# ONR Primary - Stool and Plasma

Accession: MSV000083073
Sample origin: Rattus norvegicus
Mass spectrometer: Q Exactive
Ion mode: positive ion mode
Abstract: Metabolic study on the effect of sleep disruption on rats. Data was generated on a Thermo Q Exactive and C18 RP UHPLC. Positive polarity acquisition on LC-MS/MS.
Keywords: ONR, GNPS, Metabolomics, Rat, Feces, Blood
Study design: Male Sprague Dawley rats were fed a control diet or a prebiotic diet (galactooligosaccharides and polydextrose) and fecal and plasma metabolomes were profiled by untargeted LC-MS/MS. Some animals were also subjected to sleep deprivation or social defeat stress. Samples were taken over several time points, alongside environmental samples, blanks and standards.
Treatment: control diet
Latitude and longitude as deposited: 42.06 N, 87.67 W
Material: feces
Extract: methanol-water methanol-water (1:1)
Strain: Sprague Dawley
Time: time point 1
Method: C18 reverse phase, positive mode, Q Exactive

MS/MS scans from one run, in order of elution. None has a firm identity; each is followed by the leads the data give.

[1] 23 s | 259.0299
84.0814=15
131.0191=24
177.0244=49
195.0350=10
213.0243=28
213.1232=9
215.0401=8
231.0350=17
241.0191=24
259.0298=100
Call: Neutral losses: H2O to 241.0191, CO to 231.0350, CO2 to 215.0401, CH2O2 to 213.0243.

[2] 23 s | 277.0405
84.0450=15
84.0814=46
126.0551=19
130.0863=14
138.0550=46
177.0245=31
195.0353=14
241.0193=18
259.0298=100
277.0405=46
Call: Neutral losses: H2O to 259.0298, 2 H2O to 241.0193. Small ions: 84.0450 C4H6NO+. Possible markers: 84.0450 (glutamate or glutamine fragment). Formula candidates: C10H14ClN2O3S+ (score 0.48, explains 82%).

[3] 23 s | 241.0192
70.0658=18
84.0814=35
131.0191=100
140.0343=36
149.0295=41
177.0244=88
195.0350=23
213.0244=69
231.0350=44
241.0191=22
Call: Neutral losses: CO to 213.0244.

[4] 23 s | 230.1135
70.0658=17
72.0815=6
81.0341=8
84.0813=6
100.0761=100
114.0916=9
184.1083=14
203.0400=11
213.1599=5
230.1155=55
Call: Neutral losses: CH2O2 to 184.1083. Formula candidates: C9H16N3O4+ (score 0.87, explains 76%). If right, neutral C9H15N3O4, [M+H]+. Assuming C9H16N3O4+: fragment formulas: 184.1083 C8H14N3O2+, 114.0916 C6H12NO+, 100.0761 C5H10NO+, 84.0813 C5H10N+, 81.0341 C5H5O+, 72.0815 C4H10N+, 70.0658 C4H8N+.

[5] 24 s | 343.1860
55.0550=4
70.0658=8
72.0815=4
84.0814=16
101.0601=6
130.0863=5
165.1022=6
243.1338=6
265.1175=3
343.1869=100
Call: Small ions: 101.0601 C5H9O2+, 84.0814 C5H10N+, 72.0815 C4H10N+, 70.0658 C4H8N+, 55.0550 C4H7+. Possible markers: 84.0814 (lysine or pipecolate immonium), 70.0658 (proline immonium). Formula candidates: C16H27N2O6+ (score 0.45, explains 80%).

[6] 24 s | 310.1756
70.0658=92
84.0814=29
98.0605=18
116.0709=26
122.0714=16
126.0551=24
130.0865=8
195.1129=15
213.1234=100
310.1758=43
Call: Likely Pro-Pro-Pro, O=C(O)C1CCCN1C(=O)C1CCCN1C(=O)C1CCCN1 or a close isomer (C15H23N3O4, [M+H]+). Class: Polypeptides. (p = 0.75).
Ranked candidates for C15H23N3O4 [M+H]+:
  Pro-Pro-Pro, O=C(O)C1CCCN1C(=O)C1CCCN1C(=O)C1CCCN1, p=0.75
  none of these, p=0.25
Peak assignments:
  70.0658: C4H8N+
  84.0814: C5H10N+
  98.0605: C5H8NO+
  116.0709: C5H10NO2+
  122.0714: C6H8N3+
  126.0551: C6H8NO2+
  130.0865: C6H12NO2+
  195.1129: C10H15N2O2+
  213.1234: C10H17N2O3+
  310.1758: C15H24N3O4+ (precursor)

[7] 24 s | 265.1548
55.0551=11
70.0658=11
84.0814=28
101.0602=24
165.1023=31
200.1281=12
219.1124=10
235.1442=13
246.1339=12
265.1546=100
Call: Best ion formula, uncertain: C14H21N2O3+. This ion alone may not settle the call. (p = 0.88).
Peak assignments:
  55.0551: C4H7+
  70.0658: C4H8N+
  84.0814: C5H10N+
  101.0602: C5H9O2+
  165.1023: C9H13N2O+
  200.1281: C10H18NO3+
  219.1124: C12H15N2O2+
  235.1442: C13H19N2O2+
  265.1546: C14H21N2O3+ (precursor)

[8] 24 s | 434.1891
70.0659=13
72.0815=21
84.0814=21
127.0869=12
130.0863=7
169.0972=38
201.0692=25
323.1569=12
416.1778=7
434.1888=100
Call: Likely formula C17H31N5O4S2 ([M+H]+, ion C17H32N5O4S2+). Class: Carboxylic acids and derivatives. (p = 0.86).
Peak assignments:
  70.0659: C4H8N+
  72.0815: C4H10N+
  84.0814: C5H10N+
  127.0869: C6H11N2O+
  130.0863: C6H12NO2+
  169.0972: C8H13N2O2+
  201.0692: C8H13N2O2S+
  323.1569: C12H27N4O2S2+
  416.1778: C17H30N5O3S2+
  434.1888: C17H32N5O4S2+ (precursor)

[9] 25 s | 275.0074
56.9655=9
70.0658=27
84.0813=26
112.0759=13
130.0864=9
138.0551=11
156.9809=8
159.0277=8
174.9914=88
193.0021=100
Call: Likely metal adduct ion. A better scan would help confirm this. (p = 0.85)

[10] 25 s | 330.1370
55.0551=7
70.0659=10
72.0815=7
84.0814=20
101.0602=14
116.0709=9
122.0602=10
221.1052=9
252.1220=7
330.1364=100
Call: Formula candidates: C15H24NO5S+ (score 0.75, explains 91%). If right, neutral C15H23NO5S, [M+H]+. Assuming C15H24NO5S+: main product ions: 122.0602 C7H8NO+, 116.0709 C5H10NO2+, 101.0602 C5H9O2+, 84.0814 C5H10N+, 72.0815 C4H10N+, 70.0659 C4H8N+, 55.0551 C4H7+.

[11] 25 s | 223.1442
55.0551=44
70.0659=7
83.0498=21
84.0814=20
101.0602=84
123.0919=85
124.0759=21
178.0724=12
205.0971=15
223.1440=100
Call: Best ion formula, uncertain: C12H19N2O2+. A better scan would help confirm this. (p = 0.79).
Peak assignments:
  55.0551: C4H7+
  70.0659: C4H8N+
  83.0498: C5H7O+
  84.0814: C5H10N+
  101.0602: C5H9O2+
  123.0919: C7H11N2+
  124.0759: C7H10NO+
  223.1440: C12H19N2O2+ (precursor)

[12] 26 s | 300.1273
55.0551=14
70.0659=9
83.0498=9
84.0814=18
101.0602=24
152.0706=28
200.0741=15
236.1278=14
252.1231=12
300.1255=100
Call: Small ions: 101.0602 C5H9O2+, 84.0814 C5H10N+, 83.0498 C5H7O+, 70.0659 C4H8N+, 55.0551 C4H7+. Possible markers: 84.0814 (lysine or pipecolate immonium), 70.0659 (proline immonium). Formula candidates: C14H22NO4S+ (score 0.25, explains 94%).

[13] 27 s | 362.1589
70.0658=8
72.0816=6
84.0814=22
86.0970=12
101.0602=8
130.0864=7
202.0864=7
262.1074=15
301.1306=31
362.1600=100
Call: Best ion formula, uncertain: C19H24NO6+. A better scan would help confirm this. (p = 0.75).
Peak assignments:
  70.0658: C4H8N+
  72.0816: C4H10N+
  84.0814: C5H10N+
  86.0970: C5H12N+
  101.0602: C5H9O2+
  130.0864: C6H12NO2+
  202.0864: C12H12NO2+
  262.1074: C14H16NO4+
  301.1306: C17H19NO4+•
  362.1600: C19H24NO6+ (precursor)

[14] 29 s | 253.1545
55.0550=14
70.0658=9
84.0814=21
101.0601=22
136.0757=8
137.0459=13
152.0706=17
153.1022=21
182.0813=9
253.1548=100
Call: Likely formula C13H20N2O3 ([M+H]+, ion C13H21N2O3+). A better scan would help confirm this. (p = 0.88).
Ranked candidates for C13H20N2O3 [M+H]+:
  NCCCCNC(Cc1ccc(O)cc1)C(=O)O, p=0.22
  N-(4-aminobutyl)-3-(3,4-dihydroxyphenyl)propanimidic acid, NCCCCNC(=O)CCc1ccc(O)c(O)c1, p=0.06
  NCCCCNC(=O)C(O)Cc1ccc(O)cc1 (in silico), p=0.03
  none of these, p=0.69
Peak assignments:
  55.0550: C4H7+
  70.0658: C4H8N+
  84.0814: C5H10N+
  101.0601: C5H9O2+
  136.0757: C8H10NO+
  152.0706: C8H10NO2+
  153.1022: C8H13N2O+
  182.0813: C9H12NO3+
  253.1548: C13H21N2O3+ (precursor)

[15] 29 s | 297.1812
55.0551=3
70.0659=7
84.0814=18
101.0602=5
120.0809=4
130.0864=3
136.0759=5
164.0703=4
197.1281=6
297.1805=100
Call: Small ions: 136.0759 C8H10NO+, 130.0864 C6H12NO2+, 120.0809 C8H10N+, 101.0602 C5H9O2+, 84.0814 C5H10N+, 70.0659 C4H8N+, 55.0551 C4H7+. Possible markers: 136.0759 (tyrosine immonium), 120.0809 (phenylalanine immonium), 84.0814 (lysine or pipecolate immonium). Formula candidates: C15H25N2O4+ (score 0.26, explains 84%).

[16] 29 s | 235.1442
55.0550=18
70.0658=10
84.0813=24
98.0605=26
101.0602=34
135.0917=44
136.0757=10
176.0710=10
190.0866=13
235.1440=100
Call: Best ion formula, uncertain: C13H19N2O2+. This ion alone may not settle the call. (p = 0.74).
Peak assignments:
  55.0550: C4H7+
  70.0658: C4H8N+
  84.0813: C5H10N+
  98.0605: C5H8NO+
  101.0602: C5H9O2+
  135.0917: C8H11N2+
  136.0757: C8H10NO+
  176.0710: C10H10NO2+
  190.0866: C11H12NO2+
  235.1440: C13H19N2O2+ (precursor)

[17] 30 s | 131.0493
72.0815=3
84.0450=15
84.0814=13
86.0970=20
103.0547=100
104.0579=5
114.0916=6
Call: Neutral losses: CO to 103.0547. Small ions: 103.0547 C8H7+, 84.0814 C5H10N+.

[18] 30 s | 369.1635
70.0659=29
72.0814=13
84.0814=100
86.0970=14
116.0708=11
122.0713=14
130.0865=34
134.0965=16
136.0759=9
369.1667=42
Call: Small ions: 136.0759 C8H10NO+, 134.0965 C9H12N+, 130.0865 C6H12NO2+, 122.0713 C6H8N3+, 116.0708 C5H10NO2+, 86.0970 C5H12N+, 84.0814 C5H10N+, 72.0814 C4H10N+, 70.0659 C4H8N+. Possible markers: 84.0814 (lysine or pipecolate immonium), 70.0659 (proline immonium). Formula candidates: C17H25N2O7+ (score 0.16, explains 87%).

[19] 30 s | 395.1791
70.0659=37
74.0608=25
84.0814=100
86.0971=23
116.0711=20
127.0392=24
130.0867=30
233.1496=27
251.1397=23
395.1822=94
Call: Small ions: 130.0867 C6H12NO2+, 127.0392 C6H7O3+, 116.0711 C5H10NO2+, 86.0971 C5H12N+, 84.0814 C5H10N+, 74.0608 C3H8NO+, 70.0659 C4H8N+. Possible markers: 86.0971 (leucine or isoleucine immonium), 84.0814 (lysine or pipecolate immonium), 70.0659 (proline immonium).

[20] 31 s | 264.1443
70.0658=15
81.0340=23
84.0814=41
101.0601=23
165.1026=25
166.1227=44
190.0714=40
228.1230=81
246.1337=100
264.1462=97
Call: [M+H]+ of C11H21NO6; a weak lead is 3,4,5,6-tetrahydroxy-N-(3-methylbutyl)oxane-2-carboxamide, CC(C)CCNC(=O)C1OC(O)C(O)C(O)C1O or something close to it. (p = 0.50).
Ranked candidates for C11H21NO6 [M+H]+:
  3,4,5,6-tetrahydroxy-N-(3-methylbutyl)oxane-2-carboxamide, CC(C)CCNC(=O)C1OC(O)C(O)C(O)C1O, p=0.40
  none of these, p=0.60
Peak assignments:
  70.0658: C4H8N+
  81.0340: C5H5O+
  84.0814: C5H10N+
  101.0601: C5H9O2+
  166.1227: C10H16NO+
  190.0714: C7H12NO5+
  228.1230: C11H18NO4+
  246.1337: C11H20NO5+
  264.1462: C11H22NO6+ (precursor)

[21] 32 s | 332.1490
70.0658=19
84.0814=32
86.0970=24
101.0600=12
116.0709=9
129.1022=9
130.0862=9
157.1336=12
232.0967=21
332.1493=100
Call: Best ion formula, uncertain: C18H22NO5+. (p = 0.59).
Peak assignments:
  70.0658: C4H8N+
  84.0814: C5H10N+
  86.0970: C5H12N+
  101.0600: C5H9O2+
  116.0709: C5H10NO2+
  130.0862: C6H12NO2+
  232.0967: C13H14NO3+
  332.1493: C18H22NO5+ (precursor)

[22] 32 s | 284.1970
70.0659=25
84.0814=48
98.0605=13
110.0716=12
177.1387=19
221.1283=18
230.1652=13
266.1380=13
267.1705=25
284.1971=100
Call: Best ion formula, uncertain: C14H26N3O3+. A better scan would help confirm this. (p = 0.75).
Peak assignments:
  70.0659: C4H8N+
  84.0814: C5H10N+
  98.0605: C5H8NO+
  110.0716: C5H8N3+
  177.1387: C11H17N2+
  221.1283: C12H17N2O2+
  230.1652: C14H20N3+
  267.1705: C14H23N2O3+
  284.1971: C14H26N3O3+ (precursor)

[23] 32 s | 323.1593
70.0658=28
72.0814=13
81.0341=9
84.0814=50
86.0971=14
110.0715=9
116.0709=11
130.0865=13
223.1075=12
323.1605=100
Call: Best ion formula, uncertain: C16H23N2O5+. This ion alone may not settle the call. (p = 0.66).
Peak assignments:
  70.0658: C4H8N+
  72.0814: C4H10N+
  81.0341: C5H5O+
  84.0814: C5H10N+
  86.0971: C5H12N+
  116.0709: C5H10NO2+
  130.0865: C6H12NO2+
  223.1075: C11H15N2O3+
  323.1605: C16H23N2O5+ (precursor)

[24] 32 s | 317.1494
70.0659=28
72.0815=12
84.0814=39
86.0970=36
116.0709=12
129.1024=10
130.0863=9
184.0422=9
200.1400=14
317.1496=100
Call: Best ion formula, uncertain: C17H21N2O4+. This spectrum alone may not be enough to confirm it. (p = 0.67).
Peak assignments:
  70.0659: C4H8N+
  72.0815: C4H10N+
  84.0814: C5H10N+
  86.0970: C5H12N+
  116.0709: C5H10NO2+
  129.1024: C6H13N2O+
  130.0863: C6H12NO2+
  317.1496: C17H21N2O4+ (precursor)

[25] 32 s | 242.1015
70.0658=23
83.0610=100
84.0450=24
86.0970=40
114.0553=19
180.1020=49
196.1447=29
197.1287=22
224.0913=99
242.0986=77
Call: Neutral losses: H2O to 224.0913. Small ions: 114.0553 C5H8NO2+, 86.0970 C5H12N+, 84.0450 C4H6NO+, 83.0610 C4H7N2+, 70.0658 C4H8N+. Possible markers: 86.0970 (leucine or isoleucine immonium), 84.0450 (glutamate or glutamine fragment), 70.0658 (proline immonium).

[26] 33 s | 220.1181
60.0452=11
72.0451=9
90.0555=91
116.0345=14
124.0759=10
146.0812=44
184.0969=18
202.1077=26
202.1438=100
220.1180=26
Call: Likely pantothenic acid, CC(C)(CO)C(O)C(=O)NCCC(=O)O (C9H17NO5, [M+H]+). (p = 0.84).
Ranked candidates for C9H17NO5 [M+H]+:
  pantothenic acid, CC(C)(CO)C(O)C(=O)NCCC(=O)O, p=0.84
  none of these, p=0.16
Peak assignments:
  60.0452: C2H6NO+
  72.0451: C3H6NO+
  90.0555: C3H8NO2+
  116.0345: C4H6NO3+ from *C(=O)NCCC(=O)O
  124.0759: C7H10NO+
  146.0812: C6H12NO3+ from *NC(=O)C(O)C(C)(C)CO
  184.0969: C9H14NO3+
  202.1077: C9H16NO4+
  220.1180: C9H18NO5+ (precursor)

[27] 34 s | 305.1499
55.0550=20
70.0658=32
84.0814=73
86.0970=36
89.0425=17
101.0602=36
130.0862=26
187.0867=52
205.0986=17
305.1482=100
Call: Formula candidates: C16H21N2O4+ (score 0.55, explains 69%). If right, neutral C16H20N2O4, [M+H]+. Assuming C16H21N2O4+: assigned ions: 187.0867 C11H11N2O+, 130.0862 C6H12NO2+, 101.0602 C5H9O2+, 86.0970 C5H12N+, 84.0814 C5H10N+, 70.0658 C4H8N+, 55.0550 C4H7+.

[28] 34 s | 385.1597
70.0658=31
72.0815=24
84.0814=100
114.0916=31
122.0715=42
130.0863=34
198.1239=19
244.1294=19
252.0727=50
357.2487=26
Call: Best ion formula, uncertain: C17H25N2O8+. This ion alone may not settle the call. (p = 0.51).
Peak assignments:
  70.0658: C4H8N+
  72.0815: C4H10N+
  84.0814: C5H10N+
  114.0916: C6H12NO+
  130.0863: C6H12NO2+
  252.0727: C8H14NO8+

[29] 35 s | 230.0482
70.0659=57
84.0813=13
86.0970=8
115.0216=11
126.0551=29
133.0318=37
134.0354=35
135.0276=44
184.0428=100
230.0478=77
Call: Best ion formula, uncertain: C9H12NO4S+. (p = 0.77).
Peak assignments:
  70.0659: C4H8N+
  84.0813: C5H10N+
  115.0216: C5H7OS+
  126.0551: C6H8NO2+
  133.0318: C5H9O2S+
  184.0428: C8H10NO2S+
  230.0478: C9H12NO4S+ (precursor)

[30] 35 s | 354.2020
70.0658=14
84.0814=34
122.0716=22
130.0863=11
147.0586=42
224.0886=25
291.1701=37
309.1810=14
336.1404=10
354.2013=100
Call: Best ion formula, uncertain: C17H28N3O5+. This spectrum alone may not be enough to confirm it. (p = 0.58).
Peak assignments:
  70.0658: C4H8N+
  84.0814: C5H10N+
  122.0716: C6H8N3+
  130.0863: C6H12NO2+
  291.1701: C16H23N2O3+
  309.1810: C16H25N2O4+
  354.2013: C17H28N3O5+ (precursor)
